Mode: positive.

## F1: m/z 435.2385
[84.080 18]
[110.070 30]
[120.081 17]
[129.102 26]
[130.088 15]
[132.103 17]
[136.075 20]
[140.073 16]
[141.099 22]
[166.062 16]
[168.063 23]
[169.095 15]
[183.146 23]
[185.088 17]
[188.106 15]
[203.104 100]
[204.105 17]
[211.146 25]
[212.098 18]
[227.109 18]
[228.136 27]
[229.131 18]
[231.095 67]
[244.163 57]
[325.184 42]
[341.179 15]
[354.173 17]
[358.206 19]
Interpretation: Small ions: 120.081 C8H10N+, 84.080 C5H10N+. Commonly read as 120.081 (phenylalanine immonium), 84.080 (lysine or pipecolate immonium), though other structures fit. No formula scored well. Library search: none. Retention 2.8 min.

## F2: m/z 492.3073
[86.097 10] [C5H12N+]
[104.108 10]
[109.103 8]
[110.069 6]
[119.085 6] [C9H11+]
[120.980 9]
[125.003 8]
[146.980 18]
[149.097 9] [C10H13O+]
[175.036 9] [C3H12O6P+]
[184.072 100]
[210.088 7] [C7H17NO4P+]
[216.973 7]
[218.157 8]
[229.220 7]
[243.019 9]
[258.100 7]
[284.225 7]
[285.245 14]
[286.242 7]
[290.110 8]
[302.254 7]
[339.219 10]
[367.779 7]
[411.096 7]
[431.212 7]
[437.191 20]
[490.306 7]
Interpretation: Ion formula probably C24H47NO7P+. Class: Glycerophospholipids. Estimated probability 0.75. Retention 6.0 min.

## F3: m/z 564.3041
[86.094 15]
[87.096 14]
[104.106 33] [C5H14NO+]
[105.108 15]
[120.080 29] [C8H10N+]
[122.102 16]
[129.069 16] [C10H9+]
[133.100 13] [C10H13+]
[137.093 14] [C7H14NaO+]
[146.982 27] [C2H5NaO4P+]
[166.054 16]
[184.070 16]
[204.036 14]
[236.962 16]
[264.190 15]
[278.131 15]
[342.691 20]
[345.006 15]
[349.172 21]
[359.994 13]
[377.260 14]
[461.193 22]
[470.991 13]
[493.295 14]
[505.231 100] [C25H39NaO7P+ (C3H9N lost)]
[505.300 15]
[506.242 36] [C25H40NaO7P+•]
[507.233 17] [C24H39NNaO7P+•]
Interpretation: Tentatively the lipid LPC 20:5 (C28H48NO7P, [M+Na]+). Estimated probability 0.58. Retention 6.2 min.

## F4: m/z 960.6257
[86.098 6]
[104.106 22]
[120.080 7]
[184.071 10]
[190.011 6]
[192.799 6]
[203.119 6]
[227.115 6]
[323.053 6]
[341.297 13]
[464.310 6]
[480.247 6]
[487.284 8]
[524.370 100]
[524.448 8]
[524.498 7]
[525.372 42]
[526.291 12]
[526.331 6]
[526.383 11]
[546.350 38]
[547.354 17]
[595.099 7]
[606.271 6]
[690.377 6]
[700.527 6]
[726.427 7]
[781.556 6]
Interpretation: Small ions: 120.080 C8H10N+. No formula scored well. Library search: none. Retention 7.4 min.

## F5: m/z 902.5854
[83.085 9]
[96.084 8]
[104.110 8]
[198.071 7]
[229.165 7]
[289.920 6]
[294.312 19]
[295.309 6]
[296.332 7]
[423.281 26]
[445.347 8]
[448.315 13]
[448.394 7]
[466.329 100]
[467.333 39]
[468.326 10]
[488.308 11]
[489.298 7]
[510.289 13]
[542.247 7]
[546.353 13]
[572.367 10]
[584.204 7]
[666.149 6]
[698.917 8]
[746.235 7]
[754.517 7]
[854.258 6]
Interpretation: Small ions: 83.085 C6H11+. No formula scored well. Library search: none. Retention 7.5 min.

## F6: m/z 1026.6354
[229.051 5]
[283.240 6] [C21H31+]
[326.874 5]
[338.326 5]
[341.304 100] [C21H41O3+]
[342.305 23]
[342.353 5]
[343.306 10]
[421.272 10] [C28H37O3+]
[473.289 5] [C28H41O6+]
[477.296 25]
[495.262 5]
[495.309 20] [C31H43O5+]
[498.390 5]
[510.289 5] [C23H44NO11+]
[510.389 6]
[511.289 6] [C27H43O9+]
[511.399 7] [C30H55O6+]
[513.314 7] [C38H41O+]
[514.328 15]
[515.327 15]
[532.403 6]
[535.303 29]
[536.308 14]
[537.412 8]
[557.283 11]
[559.283 6]
[729.620 5]
Interpretation: Ion formula probably C54H92NO17+. Estimated probability 0.50. Retention 7.7 min.

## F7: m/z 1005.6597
[84.043 7] [C4H6NO+]
[198.049 7]
[252.146 7]
[269.216 8]
[308.280 7]
[337.672 7]
[339.343 8]
[341.303 16] [C21H41O3+]
[376.673 7]
[381.267 7]
[435.287 7]
[446.250 7]
[446.927 7]
[474.337 11]
[479.041 7]
[492.344 100]
[493.353 32]
[496.339 7]
[511.369 8]
[514.265 7]
[514.318 12]
[515.331 10]
[535.298 18]
[536.309 12]
[557.296 13]
[617.246 7]
[688.264 8]
[776.546 7]
Interpretation: Ion formula probably C50H100N2NaO12P2+. This ion alone may not settle the call. Estimated probability 0.56. Retention 7.7 min.

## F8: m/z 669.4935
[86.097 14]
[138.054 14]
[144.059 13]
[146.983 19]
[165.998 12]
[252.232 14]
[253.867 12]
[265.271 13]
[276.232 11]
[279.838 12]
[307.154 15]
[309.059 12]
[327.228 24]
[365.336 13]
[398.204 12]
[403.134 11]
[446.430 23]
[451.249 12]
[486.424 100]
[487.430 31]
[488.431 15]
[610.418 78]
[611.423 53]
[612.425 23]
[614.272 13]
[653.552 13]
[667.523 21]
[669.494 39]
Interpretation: C35H71N2NaO6P+; most likely C35H71N2O6P as [M+Na]+. No structure assigned. Retention 9.0 min.

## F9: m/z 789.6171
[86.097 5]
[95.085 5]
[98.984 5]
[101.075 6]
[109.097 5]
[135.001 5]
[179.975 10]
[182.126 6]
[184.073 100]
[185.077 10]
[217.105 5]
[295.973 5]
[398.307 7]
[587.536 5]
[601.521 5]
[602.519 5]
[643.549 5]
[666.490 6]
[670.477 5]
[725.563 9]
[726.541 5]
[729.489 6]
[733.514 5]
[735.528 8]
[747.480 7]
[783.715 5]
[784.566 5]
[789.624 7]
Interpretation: Tentatively the lipid PC 36:1 (C44H86NO8P, [M+H]+). What was isolated is the M+1 isotope of that ion. Estimated probability 0.65. Retention 10.2 min.

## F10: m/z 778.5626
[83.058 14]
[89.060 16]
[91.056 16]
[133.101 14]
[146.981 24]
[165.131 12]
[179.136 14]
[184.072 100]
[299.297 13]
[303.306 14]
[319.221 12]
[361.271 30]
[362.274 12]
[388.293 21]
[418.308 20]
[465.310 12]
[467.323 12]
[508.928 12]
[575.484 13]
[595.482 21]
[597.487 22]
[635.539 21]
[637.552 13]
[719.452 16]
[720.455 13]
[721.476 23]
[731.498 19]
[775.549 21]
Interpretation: Neutral losses: C8H13NO5 to 575.484. Small ions: 133.101 C10H13+, 89.060 C4H9O2+. Commonly read as 89.060 (polyethylene glycol unit), though other structures fit. No formula scored well. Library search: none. Retention 10.4 min.

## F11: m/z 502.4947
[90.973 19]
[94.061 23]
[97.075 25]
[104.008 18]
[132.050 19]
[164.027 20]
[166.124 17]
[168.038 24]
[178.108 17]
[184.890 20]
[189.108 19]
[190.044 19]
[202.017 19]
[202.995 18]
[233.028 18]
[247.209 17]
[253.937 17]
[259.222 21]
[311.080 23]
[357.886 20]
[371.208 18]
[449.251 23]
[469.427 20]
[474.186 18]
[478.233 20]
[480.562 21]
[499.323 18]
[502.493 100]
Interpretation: Ion formula probably C32H65NNaO+. This ion alone may not settle the call. Much of the strong signal is not assigned to this ion. Retention 11.9 min.

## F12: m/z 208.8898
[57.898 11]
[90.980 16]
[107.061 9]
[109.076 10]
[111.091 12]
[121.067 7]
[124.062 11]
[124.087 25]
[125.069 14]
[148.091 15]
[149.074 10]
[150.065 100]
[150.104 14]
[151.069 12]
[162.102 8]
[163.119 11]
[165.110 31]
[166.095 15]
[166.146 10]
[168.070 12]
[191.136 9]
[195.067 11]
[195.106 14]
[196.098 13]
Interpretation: No formula scored well. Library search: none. Retention 12.5 min.

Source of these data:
Source: Homo sapiens
MS platform: maXis
Study design: Cross-sectional and some longitudinal sputum samples from adult patients were profiled by untargeted LC-MS/MS to relate sputum metabolome to disease severity and microbiome. Samples were extracted with ethyl acetate/methanol and with ethanol.
Material: sputum
Method: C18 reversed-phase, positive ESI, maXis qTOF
Title: Cross Sectional CF Sputum Samples
Accession: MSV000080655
